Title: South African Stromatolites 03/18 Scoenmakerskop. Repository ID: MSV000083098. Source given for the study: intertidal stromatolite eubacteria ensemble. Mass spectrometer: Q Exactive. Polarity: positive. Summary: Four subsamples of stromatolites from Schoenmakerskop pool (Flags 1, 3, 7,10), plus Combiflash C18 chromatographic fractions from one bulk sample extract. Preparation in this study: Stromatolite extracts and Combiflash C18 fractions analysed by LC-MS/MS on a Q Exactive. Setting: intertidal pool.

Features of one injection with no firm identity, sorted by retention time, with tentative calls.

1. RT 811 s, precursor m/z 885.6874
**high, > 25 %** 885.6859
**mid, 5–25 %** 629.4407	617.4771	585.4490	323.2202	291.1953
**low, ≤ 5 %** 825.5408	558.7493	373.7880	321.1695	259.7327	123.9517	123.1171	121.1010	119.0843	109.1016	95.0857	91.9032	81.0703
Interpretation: By mass alone: 123.1171 C9H15+, 109.1016 C8H13+, 95.0857 C7H11+, 81.0703 C6H9+. No confident formula. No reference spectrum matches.

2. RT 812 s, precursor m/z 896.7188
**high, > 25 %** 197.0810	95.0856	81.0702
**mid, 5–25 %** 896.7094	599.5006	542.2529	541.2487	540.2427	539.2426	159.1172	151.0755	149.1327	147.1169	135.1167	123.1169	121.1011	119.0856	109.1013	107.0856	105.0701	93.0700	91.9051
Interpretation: By mass alone: 159.1172 C12H15+, 149.1327 C11H17+, 147.1169 C11H15+, 135.1167 C10H15+, 123.1169 C9H15+, 119.0856 C9H11+, 109.1013 C8H13+, 107.0856 C8H11+, 105.0701 C8H9+, 95.0856 C7H11+, 93.0700 C7H9+, 81.0702 C6H9+. No confident formula. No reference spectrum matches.

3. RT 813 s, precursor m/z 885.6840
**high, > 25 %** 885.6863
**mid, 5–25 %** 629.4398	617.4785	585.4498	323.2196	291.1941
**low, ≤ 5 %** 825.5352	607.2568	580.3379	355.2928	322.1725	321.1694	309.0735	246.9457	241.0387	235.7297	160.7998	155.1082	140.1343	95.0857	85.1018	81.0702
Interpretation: By mass alone: 95.0857 C7H11+, 85.1018 C6H13+, 81.0702 C6H9+. No confident formula. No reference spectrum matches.

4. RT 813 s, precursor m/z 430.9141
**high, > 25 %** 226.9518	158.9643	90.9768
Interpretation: Probably not a sample metabolite as such: salt cluster ion, C6H6O12Na7+. Confidence 0.84.

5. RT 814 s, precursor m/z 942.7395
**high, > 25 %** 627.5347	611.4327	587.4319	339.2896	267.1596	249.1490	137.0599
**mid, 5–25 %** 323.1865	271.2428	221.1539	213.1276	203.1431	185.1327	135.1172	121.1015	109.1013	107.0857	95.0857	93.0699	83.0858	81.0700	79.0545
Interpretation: By mass alone: 135.1172 C10H15+, 109.1013 C8H13+, 107.0857 C8H11+, 95.0857 C7H11+, 93.0699 C7H9+, 83.0858 C6H11+, 81.0700 C6H9+, 79.0545 C6H7+. No confident formula. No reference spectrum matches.

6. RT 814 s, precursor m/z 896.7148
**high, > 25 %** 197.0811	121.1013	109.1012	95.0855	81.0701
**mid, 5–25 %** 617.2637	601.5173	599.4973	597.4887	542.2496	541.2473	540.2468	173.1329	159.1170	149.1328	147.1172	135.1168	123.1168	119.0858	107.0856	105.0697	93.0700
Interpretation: Tentative composition C59H94NO5+. Confidence 0.50.
Fragment ions: 81.0701 C6H9+; 93.0700 C7H9+; 95.0855 C7H11+; 105.0697 C8H9+; 107.0856 C8H11+; 109.1012 C8H13+; 119.0858 C9H11+; 123.1168 C9H15+; 135.1168 C10H15+; 147.1172 C11H15+; 149.1328 C11H17+; 159.1170 C12H15+; 173.1329 C13H17+; 197.0811 C10H13O4+; 597.4887 C39H65O4+; 601.5173 C39H69O4+

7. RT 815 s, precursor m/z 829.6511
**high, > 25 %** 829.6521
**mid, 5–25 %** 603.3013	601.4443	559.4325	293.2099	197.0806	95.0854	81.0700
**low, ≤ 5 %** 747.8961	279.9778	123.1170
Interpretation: Tentative composition C54H86NO5+. What was isolated is the M+1 isotope of that ion.

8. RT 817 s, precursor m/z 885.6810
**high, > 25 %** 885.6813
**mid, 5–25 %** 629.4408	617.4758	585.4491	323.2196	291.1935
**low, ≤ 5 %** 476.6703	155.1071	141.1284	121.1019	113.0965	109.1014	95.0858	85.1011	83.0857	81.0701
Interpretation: By mass alone: 155.1071 C9H15O2+, 113.0965 C7H13O+, 109.1014 C8H13+, 95.0858 C7H11+, 85.1011 C6H13+, 83.0857 C6H11+, 81.0701 C6H9+. No confident formula. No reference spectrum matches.
